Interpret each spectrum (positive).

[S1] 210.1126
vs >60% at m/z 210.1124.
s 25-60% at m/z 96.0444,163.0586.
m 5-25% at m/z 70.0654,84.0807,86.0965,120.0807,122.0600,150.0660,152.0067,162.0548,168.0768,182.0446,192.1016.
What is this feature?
Ion formula C11H16NO3+; adduct and structure open. Confidence 0.98. Eluted at 88 s.
Fragment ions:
  70.0654: C4H8N+
  84.0807: C5H10N+
  86.0965: C5H12N+
  96.0444: C5H6NO+
  120.0807: C8H10N+ loss of C3H6O3
  122.0600: C7H8NO+ loss of C4H8O2
  162.0548: C9H8NO2+ loss of C2H8O
  192.1016: C11H14NO2+ loss of H2O
  210.1124: C11H16NO3+ precursor

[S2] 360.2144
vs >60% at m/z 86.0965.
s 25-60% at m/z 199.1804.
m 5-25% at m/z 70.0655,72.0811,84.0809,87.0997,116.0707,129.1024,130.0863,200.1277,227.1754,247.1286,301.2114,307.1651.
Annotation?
[M+H]+ of C16H29N3O6; a weak lead is Leu-Leu-Asp, CC(C)CC(N)C(=O)NC(CC(C)C)C(=O)NC(CC(=O)O)C(=O)O or something close to it. Confidence 0.51. Eluted at 95 s.
Structure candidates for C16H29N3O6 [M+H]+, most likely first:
  Leu-Leu-Asp, CC(C)CC(N)C(=O)NC(CC(C)C)C(=O)NC(CC(=O)O)C(=O)O 0.30
  Leu-Ile-Asp, CCC(C)C(NC(=O)C(N)CC(C)C)C(=O)NC(CC(=O)O)C(=O)O 0.07
  Ile-Leu-Asp, CCC(C)C(N)C(=O)NC(CC(C)C)C(=O)NC(CC(=O)O)C(=O)O 0.05
  Ile-Ile-Asp, CCC(C)C(N)C(=O)NC(C(=O)NC(CC(=O)O)C(=O)O)C(C)CC 0.05
  not listed 0.53
Fragment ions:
  70.0655: C4H8N+
  72.0811: C4H10N+
  84.0809: C5H10N+
  86.0965: C5H12N+
  116.0707: C5H10NO2+
  129.1024: C6H13N2O+
  130.0863: C6H12NO2+
  199.1804: C11H23N2O+
  200.1277: C10H18NO3+
  227.1754: C12H23N2O2+
  247.1286: C10H19N2O5+
  301.2114: C15H29N2O4+ loss of CHNO2
  307.1651: C16H23N2O4+ loss of 2 H2O + NH3

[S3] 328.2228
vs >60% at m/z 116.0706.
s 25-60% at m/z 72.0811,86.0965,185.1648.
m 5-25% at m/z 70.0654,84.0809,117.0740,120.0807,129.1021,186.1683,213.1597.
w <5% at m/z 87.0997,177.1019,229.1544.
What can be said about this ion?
[M+H]+ of C16H29N3O4; a weak lead is Leu-Val-Pro, CC(C)CC(N)C(=O)NC(C(=O)N1CCCC1C(=O)O)C(C)C or something close to it. Class: Carboxylic acids and derivatives. Confidence 0.52. Eluted at 106 s.
Structure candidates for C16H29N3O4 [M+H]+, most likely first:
  Ile-Val-Pro, CCC(C)C(N)C(=O)NC(C(=O)N1CCCC1C(=O)O)C(C)C 0.10
  Val-Ile-Pro, CCC(C)C(NC(=O)C(N)C(C)C)C(=O)N1CCCC1C(=O)O 0.08
  Leu-Val-Pro, CC(C)CC(N)C(=O)NC(C(=O)N1CCCC1C(=O)O)C(C)C 0.06
  Val-Leu-Pro, CC(C)CC(NC(=O)C(N)C(C)C)C(=O)N1CCCC1C(=O)O 0.04
  not listed 0.72
Fragment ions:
  70.0654: C4H8N+
  72.0811: C4H10N+
  84.0809: C5H10N+
  86.0965: C5H12N+
  116.0706: C5H10NO2+
  120.0807: C8H10N+
  129.1021: C6H13N2O+
  177.1019: C10H13N2O+
  185.1648: C10H21N2O+
  213.1597: C11H21N2O2+

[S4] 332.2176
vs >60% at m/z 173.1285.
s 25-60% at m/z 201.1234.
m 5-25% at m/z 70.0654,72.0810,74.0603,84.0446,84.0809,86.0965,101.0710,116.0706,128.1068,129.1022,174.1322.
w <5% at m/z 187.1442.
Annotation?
C15H30N3O5+; most likely C15H29N3O5 as [M+H]+. No structure assigned. Confidence 0.96. Eluted at 106 s.
Structure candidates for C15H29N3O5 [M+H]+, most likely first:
  Thr-Val-Leu, CC(C)CC(NC(=O)C(NC(=O)C(N)C(C)O)C(C)C)C(=O)O 0.20
  Thr-Val-Ile, CCC(C)C(NC(=O)C(NC(=O)C(N)C(C)O)C(C)C)C(=O)O 0.14
  not listed 0.66
Fragment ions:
  70.0654: C4H8N+
  72.0810: C4H10N+
  74.0603: C3H8NO+
  84.0446: C4H6NO+
  84.0809: C5H10N+
  86.0965: C5H12N+
  101.0710: C4H9N2O+
  116.0706: C5H10NO2+
  128.1068: C7H14NO+
  129.1022: C6H13N2O+
  173.1285: C8H17N2O2+
  187.1442: C9H19N2O2+
  201.1234: C9H17N2O3+

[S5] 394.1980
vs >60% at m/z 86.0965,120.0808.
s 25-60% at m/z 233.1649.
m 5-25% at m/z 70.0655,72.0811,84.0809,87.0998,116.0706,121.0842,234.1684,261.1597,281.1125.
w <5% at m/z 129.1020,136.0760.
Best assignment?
[M+H]+ of C19H27N3O6; a weak lead is Ile-Phe-Asp, CCC(C)C(N)C(=O)NC(Cc1ccccc1)C(=O)NC(CC(=O)O)C(=O)O or something close to it. Class: Carboxylic acids and derivatives. Confidence 0.52. Eluted at 109 s.
Structure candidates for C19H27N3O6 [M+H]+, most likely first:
  Ile-Phe-Asp, CCC(C)C(N)C(=O)NC(Cc1ccccc1)C(=O)NC(CC(=O)O)C(=O)O 0.52
  Leu-Phe-Asp, CC(C)CC(N)C(=O)NC(Cc1ccccc1)C(=O)NC(CC(=O)O)C(=O)O 0.09
  not listed 0.39
Fragment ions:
  70.0655: C4H8N+
  72.0811: C4H10N+
  84.0809: C5H10N+
  86.0965: C5H12N+
  116.0706: C5H10NO2+
  120.0808: C8H10N+
  129.1020: C6H13N2O+
  136.0760: C8H10NO+
  233.1649: C14H21N2O+
  261.1597: C15H21N2O2+
  281.1125: C13H17N2O5+

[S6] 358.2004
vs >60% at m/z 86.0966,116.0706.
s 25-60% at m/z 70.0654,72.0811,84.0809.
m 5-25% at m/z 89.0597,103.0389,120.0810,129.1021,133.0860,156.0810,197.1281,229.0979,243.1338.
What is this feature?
Fragments with one fitting formula: 156.0810 C11H10N+, 120.0810 C8H10N+, 116.0706 C5H10NO2+, 103.0389 C4H7O3+, 89.0597 C4H9O2+, 86.0966 C5H12N+, 84.0809 C5H10N+, 72.0811 C4H10N+, 70.0654 C4H8N+. Eluted at 110 s.

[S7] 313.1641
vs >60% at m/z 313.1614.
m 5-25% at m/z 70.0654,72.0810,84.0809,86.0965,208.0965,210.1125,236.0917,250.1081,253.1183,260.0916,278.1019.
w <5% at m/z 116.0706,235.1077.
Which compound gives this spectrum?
Fragments with one fitting formula: 116.0706 C5H10NO2+, 86.0965 C5H12N+, 84.0809 C5H10N+, 72.0810 C4H10N+, 70.0654 C4H8N+. Eluted at 111 s.

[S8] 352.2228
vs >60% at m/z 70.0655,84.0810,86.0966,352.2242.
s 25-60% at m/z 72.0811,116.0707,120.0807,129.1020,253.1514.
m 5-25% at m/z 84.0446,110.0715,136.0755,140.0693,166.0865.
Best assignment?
Fragments with one fitting formula: 120.0807 C8H10N+, 116.0707 C5H10NO2+, 86.0966 C5H12N+, 84.0810 C5H10N+, 84.0446 C4H6NO+, 72.0811 C4H10N+, 70.0655 C4H8N+. Candidate ion formulas, none certain: C18H30N3O4+ (score 0.40, explains 86%). Eluted at 115 s.

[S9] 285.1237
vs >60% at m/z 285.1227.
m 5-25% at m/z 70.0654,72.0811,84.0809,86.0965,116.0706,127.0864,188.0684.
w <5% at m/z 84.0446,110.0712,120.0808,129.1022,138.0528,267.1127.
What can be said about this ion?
Ion formula C16H17N2O3+; adduct and structure open. A better scan would help confirm this. Confidence 0.95. Eluted at 116 s.
Fragment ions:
  70.0654: C4H8N+
  72.0811: C4H10N+
  84.0446: C4H6NO+
  84.0809: C5H10N+
  116.0706: C5H10NO2+
  120.0808: C8H10N+
  127.0864: C6H11N2O+
  267.1127: C16H15N2O2+ loss of H2O
  285.1227: C16H17N2O3+ precursor

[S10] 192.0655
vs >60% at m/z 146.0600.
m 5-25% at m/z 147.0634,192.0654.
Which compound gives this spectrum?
[M+H]+ of C10H9NO3; best candidate, uncertain: 5-hydroxyindole-3-acetic acid, O=C(O)Cc1c[nH]c2ccc(O)cc12. Confidence 0.52. Eluted at 117 s.
Structure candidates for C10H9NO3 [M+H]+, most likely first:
  5-hydroxyindole-3-acetic acid, O=C(O)Cc1c[nH]c2ccc(O)cc12 0.52
  (2-oxo-2,3-dihydro-1H-indol-3-yl)acetic acid, O=C(O)CC1C(O)=Nc2ccccc21 0.04
  not listed 0.44
Fragment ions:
  146.0600: C9H8NO+ loss of CH2O2
  192.0654: C10H10NO3+ precursor

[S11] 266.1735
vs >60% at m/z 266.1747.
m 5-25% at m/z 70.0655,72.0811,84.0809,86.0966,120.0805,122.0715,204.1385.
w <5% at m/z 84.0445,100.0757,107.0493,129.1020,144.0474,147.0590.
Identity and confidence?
C15H24NO3+; most likely C15H23NO3 as [M+H]+. No structure assigned. A better scan would help confirm this. Confidence 0.74. Eluted at 125 s.
Fragment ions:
  70.0655: C4H8N+
  72.0811: C4H10N+
  84.0445: C4H6NO+
  84.0809: C5H10N+
  86.0966: C5H12N+
  100.0757: C5H10NO+
  107.0493: C7H7O+
  120.0805: C8H10N+
  204.1385: C13H18NO+ loss of C2H6O2
  266.1747: C15H24NO3+ precursor

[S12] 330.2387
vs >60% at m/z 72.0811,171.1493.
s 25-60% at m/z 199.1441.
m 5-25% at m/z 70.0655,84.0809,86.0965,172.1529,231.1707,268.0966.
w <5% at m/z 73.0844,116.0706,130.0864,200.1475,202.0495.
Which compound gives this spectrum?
C16H32N3O4+; most likely C16H31N3O4 as [M+H]+. No structure assigned. Confidence 0.96. Eluted at 127 s.
Structure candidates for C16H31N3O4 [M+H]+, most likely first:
  Val-Val-Leu, CC(C)CC(NC(=O)C(NC(=O)C(N)C(C)C)C(C)C)C(=O)O 0.29
  Val-Val-Ile, CCC(C)C(NC(=O)C(NC(=O)C(N)C(C)C)C(C)C)C(=O)O 0.18
  not listed 0.53
Fragment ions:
  70.0655: C4H8N+
  72.0811: C4H10N+
  84.0809: C5H10N+
  86.0965: C5H12N+
  116.0706: C5H10NO2+
  130.0864: C6H12NO2+
  171.1493: C9H19N2O+
  199.1441: C10H19N2O2+
  231.1707: C11H23N2O3+ loss of C5H9NO

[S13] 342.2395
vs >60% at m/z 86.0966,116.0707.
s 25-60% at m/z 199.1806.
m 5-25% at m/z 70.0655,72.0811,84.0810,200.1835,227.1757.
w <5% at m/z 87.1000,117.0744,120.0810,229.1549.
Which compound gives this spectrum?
[M+H]+ of C17H31N3O4; a weak lead is Ile-Ile-Pro, CCC(C)C(N)C(=O)NC(C(=O)N1CCCC1C(=O)O)C(C)CC or something close to it. Class: Carboxylic acids and derivatives. Confidence 0.53. Eluted at 127 s.
Structure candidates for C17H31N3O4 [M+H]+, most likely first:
  Ile-Ile-Pro, CCC(C)C(N)C(=O)NC(C(=O)N1CCCC1C(=O)O)C(C)CC 0.25
  Ile-Leu-Pro, CCC(C)C(N)C(=O)NC(CC(C)C)C(=O)N1CCCC1C(=O)O 0.08
  Leu-Ile-Pro, CCC(C)C(NC(=O)C(N)CC(C)C)C(=O)N1CCCC1C(=O)O 0.05
  Leu-Leu-Pro, CC(C)CC(N)C(=O)NC(CC(C)C)C(=O)N1CCCC1C(=O)O 0.05
  not listed 0.57
Fragment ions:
  70.0655: C4H8N+
  72.0811: C4H10N+
  84.0810: C5H10N+
  86.0966: C5H12N+
  116.0707: C5H10NO2+
  199.1806: C11H23N2O+
  227.1757: C12H23N2O2+

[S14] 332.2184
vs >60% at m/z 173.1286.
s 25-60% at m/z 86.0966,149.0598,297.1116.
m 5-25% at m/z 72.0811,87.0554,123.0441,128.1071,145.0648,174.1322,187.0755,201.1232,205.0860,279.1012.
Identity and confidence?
[M+H]+ of C15H29N3O5; a weak lead is Ser-Ile-Ile, CCC(C)C(NC(=O)C(NC(=O)C(N)CO)C(C)CC)C(=O)O or something close to it. Class: Carboxylic acids and derivatives. Confidence 0.51. Eluted at 129 s.
Structure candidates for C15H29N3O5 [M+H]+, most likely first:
  Ser-Ile-Ile, CCC(C)C(NC(=O)C(NC(=O)C(N)CO)C(C)CC)C(=O)O 0.09
  Ser-Leu-Leu, CC(C)CC(NC(=O)C(CC(C)C)NC(=O)C(N)CO)C(=O)O 0.04
  Ser-Ile-Leu, CCC(C)C(NC(=O)C(N)CO)C(=O)NC(CC(C)C)C(=O)O 0.03
  not listed 0.84
Fragment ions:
  72.0811: C4H10N+
  86.0966: C5H12N+
  87.0554: C3H7N2O+
  123.0441: C7H7O2+
  128.1071: C7H14NO+
  145.0648: C10H9O+
  149.0598: C9H9O2+
  173.1286: C8H17N2O2+
  201.1232: C9H17N2O3+

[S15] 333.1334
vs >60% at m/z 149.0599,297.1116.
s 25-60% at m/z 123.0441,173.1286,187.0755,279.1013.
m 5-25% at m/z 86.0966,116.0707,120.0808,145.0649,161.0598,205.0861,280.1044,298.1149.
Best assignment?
Losses from the precursor: 2 H2O to 297.1116, 3 H2O to 279.1013, C6H10O4 to 187.0755. Fragments with one fitting formula: 120.0808 C8H10N+, 116.0707 C5H10NO2+, 86.0966 C5H12N+. Eluted at 130 s.

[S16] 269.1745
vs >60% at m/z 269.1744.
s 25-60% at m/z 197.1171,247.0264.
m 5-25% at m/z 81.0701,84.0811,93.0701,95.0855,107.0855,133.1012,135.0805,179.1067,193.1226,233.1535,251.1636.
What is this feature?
Losses from the precursor: H2O to 251.1636, 2 H2O to 233.1535. Fragments with one fitting formula: 133.1012 C10H13+, 107.0855 C8H11+, 95.0855 C7H11+, 93.0701 C7H9+, 84.0811 C5H10N+, 81.0701 C6H9+. Eluted at 135 s.

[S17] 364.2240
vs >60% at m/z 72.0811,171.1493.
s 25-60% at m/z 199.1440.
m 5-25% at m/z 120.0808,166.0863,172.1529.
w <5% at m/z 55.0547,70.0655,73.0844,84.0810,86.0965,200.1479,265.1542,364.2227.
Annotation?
[M+H]+ of C19H29N3O4; probably Val-Val-Phe, CC(C)C(N)C(=O)NC(C(=O)NC(Cc1ccccc1)C(=O)O)C(C)C or a near isomer. Class: Polypeptides. Confidence 0.76. Eluted at 138 s.
Structure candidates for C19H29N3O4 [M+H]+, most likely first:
  Val-Val-Phe, CC(C)C(N)C(=O)NC(C(=O)NC(Cc1ccccc1)C(=O)O)C(C)C 0.76
  not listed 0.24
Fragment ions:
  72.0811: C4H10N+
  120.0808: C8H10N+
  166.0863: C9H12NO2+
  171.1493: C9H19N2O+
  199.1440: C10H19N2O2+
  265.1542: C14H21N2O3+ loss of C5H9NO
  364.2227: C19H30N3O4+ precursor

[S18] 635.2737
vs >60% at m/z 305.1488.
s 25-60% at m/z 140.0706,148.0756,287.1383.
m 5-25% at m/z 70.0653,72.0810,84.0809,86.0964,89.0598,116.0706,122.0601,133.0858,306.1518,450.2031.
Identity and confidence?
C33H39N4O9+; most likely C33H38N4O9 as [M+H]+. No structure assigned. A better scan would help confirm this. Confidence 0.77. Eluted at 154 s.
Fragment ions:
  70.0653: C4H8N+
  72.0810: C4H10N+
  84.0809: C5H10N+
  86.0964: C5H12N+
  116.0706: C5H10NO2+
  122.0601: C7H8NO+
  140.0706: C7H10NO2+
  148.0756: C9H10NO+
  287.1383: C16H19N2O3+
  305.1488: C16H21N2O4+
  450.2031: C25H28N3O5+

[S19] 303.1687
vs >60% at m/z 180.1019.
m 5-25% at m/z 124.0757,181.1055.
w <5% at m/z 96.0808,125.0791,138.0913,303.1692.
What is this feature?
Ion formula probably C17H23N2O3+. Confidence 0.53. Eluted at 178 s.
Fragment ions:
  124.0757: C7H10NO+
  180.1019: C10H14NO2+
  303.1692: C17H23N2O3+ precursor

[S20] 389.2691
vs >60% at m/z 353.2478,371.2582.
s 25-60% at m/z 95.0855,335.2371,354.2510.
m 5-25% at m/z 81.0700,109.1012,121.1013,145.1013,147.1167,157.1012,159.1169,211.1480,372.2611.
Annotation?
[M+H-2H2O]+ of C24H40O6; probably CC(CCC(=O)O)C1CCC2C3C(O)C(O)C4CC(O)CCC4(C)C3CC(O)C12C or a near isomer. Class: Steroids and steroid derivatives. Confidence 0.82. Eluted at 200 s.
Structure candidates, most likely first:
  3beta,7alpha,12alpha-Trihydroxychol-5-en-24-oic Acid, CC(CCC(=O)O)C1CCC2C3C(O)C=C4CC(O)CCC4(C)C3CC(O)C12C as [M+H-H2O]+ 0.11
  CC(CCC(=O)O)C1CCC2C3C(O)C(O)C4CC(O)CCC4(C)C3CC(O)C12C as [M+H-2H2O]+ 0.05
  CC(CCC(=O)O)C1CCC2C3C(=O)C(O)C4CC(O)CCC4(C)C3CCC12C as [M+H-H2O]+ 0.04
  not listed 0.80
Fragment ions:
  81.0700: C6H9+
  95.0855: C7H11+
  109.1012: C8H13+
  121.1013: C9H13+
  145.1013: C11H13+
  147.1167: C11H15+
  157.1012: C12H13+
  159.1169: C12H15+
  211.1480: C16H19+
  335.2371: C24H31O+ loss of 3 H2O
  353.2478: C24H33O2+ loss of 2 H2O
  371.2582: C24H35O3+ loss of H2O

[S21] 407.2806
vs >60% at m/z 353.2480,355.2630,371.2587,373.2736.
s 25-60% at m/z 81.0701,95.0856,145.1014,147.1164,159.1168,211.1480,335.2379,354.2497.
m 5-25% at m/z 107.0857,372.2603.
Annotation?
C24H39O5+; most likely C24H38O5 as [M+H]+. No structure assigned. Class: Steroids and steroid derivatives. Confidence 0.85. Eluted at 202 s.
Structure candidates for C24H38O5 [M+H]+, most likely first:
  3-Dehydrocholic acid, CC(CCC(=O)O)C1CCC2C3C(O)CC4CC(=O)CCC4(C)C3CC(O)C12C 0.18
  6alpha,7alpha-Dihydroxy-3-oxo-5beta-cholan-24-oic Acid, CC(CCC(=O)O)C1CCC2C3C(O)C(O)C4CC(=O)CCC4(C)C3CCC12C 0.08
  CC(CCC(=O)O)C1CCC2C3C(O)CC4CC(O)CCC4(C)C3C(=O)CC12C 0.04
  CC(CCC(=O)O)C1CC(=O)C2C3CCC4CC(O)CCC4(C)C3CC(O)C12C 0.03
  not listed 0.67
Fragment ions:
  81.0701: C6H9+
  95.0856: C7H11+
  107.0857: C8H11+
  145.1014: C11H13+
  147.1164: C11H15+
  159.1168: C12H15+
  211.1480: C16H19+
  335.2379: C24H31O+ loss of H8O4
  353.2480: C24H33O2+ loss of 3 H2O
  371.2587: C24H35O3+ loss of 2 H2O

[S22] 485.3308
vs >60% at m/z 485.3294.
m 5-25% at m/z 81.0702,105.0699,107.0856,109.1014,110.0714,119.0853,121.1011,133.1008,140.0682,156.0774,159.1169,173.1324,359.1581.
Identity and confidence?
Fragments with one fitting formula: 173.1324 C13H17+, 159.1169 C12H15+, 133.1008 C10H13+, 121.1011 C9H13+, 119.0853 C9H11+, 109.1014 C8H13+, 107.0856 C8H11+, 105.0699 C8H9+, 81.0702 C6H9+. Eluted at 203 s.

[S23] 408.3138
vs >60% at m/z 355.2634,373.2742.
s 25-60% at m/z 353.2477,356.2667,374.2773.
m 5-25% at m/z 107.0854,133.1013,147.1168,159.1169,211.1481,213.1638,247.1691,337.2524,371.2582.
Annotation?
[M+NH4]+ of C24H38O4; a weak lead is 7alpha-hydroxy-3-oxo-5beta-cholan-24-oate, CC(CCC(=O)O)C1CCC2C3C(O)CC4CC(=O)CCC4(C)C3CCC12C or something close to it. Class: Steroids and steroid derivatives. Confidence 0.66. Eluted at 204 s.
Structure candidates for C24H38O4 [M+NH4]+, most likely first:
  Apocholic acid, CC(CCC(=O)O)C1CCC2=C3CCC4CC(O)CCC4(C)C3CC(O)C21C 0.30
  7alpha-hydroxy-3-oxo-5beta-cholan-24-oate, CC(CCC(=O)O)C1CCC2C3C(O)CC4CC(=O)CCC4(C)C3CCC12C 0.12
  not listed 0.58
Fragment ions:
  107.0854: C8H11+
  133.1013: C10H13+
  147.1168: C11H15+
  159.1169: C12H15+
  211.1481: C16H19+
  213.1638: C16H21+
  247.1691: C16H23O2+
  337.2524: C24H33O+ loss of H9NO3
  355.2634: C24H35O2+ loss of 2 H2O + NH3
  373.2742: C24H37O3+ loss of H2O + NH3

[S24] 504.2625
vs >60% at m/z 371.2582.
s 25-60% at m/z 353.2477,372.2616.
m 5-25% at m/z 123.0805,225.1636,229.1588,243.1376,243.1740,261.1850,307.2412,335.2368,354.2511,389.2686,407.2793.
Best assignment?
Ion formula C24H42NO8S+; adduct and structure open. Eluted at 210 s.

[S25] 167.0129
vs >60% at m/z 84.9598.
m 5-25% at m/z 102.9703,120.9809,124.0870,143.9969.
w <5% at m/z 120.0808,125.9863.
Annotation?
Likely calcium adduct ion: CaC5H7N2O2+. Confidence 0.86. Eluted at 212 s.

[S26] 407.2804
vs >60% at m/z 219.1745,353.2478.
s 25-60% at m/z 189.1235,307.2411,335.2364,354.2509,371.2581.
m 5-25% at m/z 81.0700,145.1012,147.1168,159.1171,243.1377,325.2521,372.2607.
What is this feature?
C24H39O5+; most likely C24H38O5 as [M+H]+. No structure assigned. A better scan would help confirm this. Confidence 0.87. Eluted at 213 s.
Fragment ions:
  81.0700: C6H9+
  145.1012: C11H13+
  147.1168: C11H15+
  159.1171: C12H15+
  219.1745: C15H23O+
  307.2411: C23H31+
  325.2521: C23H33O+ loss of CH6O4
  335.2364: C24H31O+ loss of H8O4
  353.2478: C24H33O2+ loss of 3 H2O
  371.2581: C24H35O3+ loss of 2 H2O

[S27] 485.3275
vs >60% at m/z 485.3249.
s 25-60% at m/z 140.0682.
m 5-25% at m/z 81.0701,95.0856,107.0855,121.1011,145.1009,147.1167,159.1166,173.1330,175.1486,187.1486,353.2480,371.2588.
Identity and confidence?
Ion formula probably C30H45O5+. A better scan would help confirm this. Confidence 0.88. Eluted at 220 s.
Fragment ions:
  81.0701: C6H9+
  95.0856: C7H11+
  107.0855: C8H11+
  121.1011: C9H13+
  145.1009: C11H13+
  147.1167: C11H15+
  159.1166: C12H15+
  173.1330: C13H17+
  175.1486: C13H19+
  187.1486: C14H19+
  353.2480: C24H33O2+
  371.2588: C24H35O3+
  485.3249: C30H45O5+ precursor

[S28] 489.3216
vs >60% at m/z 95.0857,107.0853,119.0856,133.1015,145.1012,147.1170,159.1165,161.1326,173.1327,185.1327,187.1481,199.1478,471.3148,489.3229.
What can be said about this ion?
[M+H]+ of C29H44O6; a weak lead is CC1(C)CCC2(C(=O)O)CCC3=C(CCC4C3(C)CCC3C4(C)CC(O)C(O)C3(C)C(=O)O)C2C1 or something close to it. Confidence 0.55. Eluted at 226 s.
Structure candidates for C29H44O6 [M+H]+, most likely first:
  CC1(C)CCC2(C(=O)O)CCC3=C(CCC4C3(C)CCC3C4(C)CC(O)C(O)C3(C)C(=O)O)C2C1 0.36
  not listed 0.64
Fragment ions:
  95.0857: C7H11+
  107.0853: C8H11+
  119.0856: C9H11+
  133.1015: C10H13+
  145.1012: C11H13+
  147.1170: C11H15+
  159.1165: C12H15+
  161.1326: C12H17+
  173.1327: C13H17+
  185.1327: C14H17+
  187.1481: C14H19+
  199.1478: C15H19+
  489.3229: C29H45O6+ precursor

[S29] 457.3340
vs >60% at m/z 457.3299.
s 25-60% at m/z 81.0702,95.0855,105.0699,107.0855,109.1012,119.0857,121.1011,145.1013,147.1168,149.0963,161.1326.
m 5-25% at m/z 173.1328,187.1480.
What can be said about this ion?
Fragments with one fitting formula: 173.1328 C13H17+, 161.1326 C12H17+, 149.0963 C10H13O+, 147.1168 C11H15+, 145.1013 C11H13+, 121.1011 C9H13+, 119.0857 C9H11+, 109.1012 C8H13+, 107.0855 C8H11+, 105.0699 C8H9+, 95.0855 C7H11+, 81.0702 C6H9+. Eluted at 229 s.

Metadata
Sample origin: Mus musculus
MS platform: Q Exactive
Preparation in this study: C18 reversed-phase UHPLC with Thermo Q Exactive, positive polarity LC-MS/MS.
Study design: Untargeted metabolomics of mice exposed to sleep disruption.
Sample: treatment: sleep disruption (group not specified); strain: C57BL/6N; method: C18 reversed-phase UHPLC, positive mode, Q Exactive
Study: ONR MouseStudy
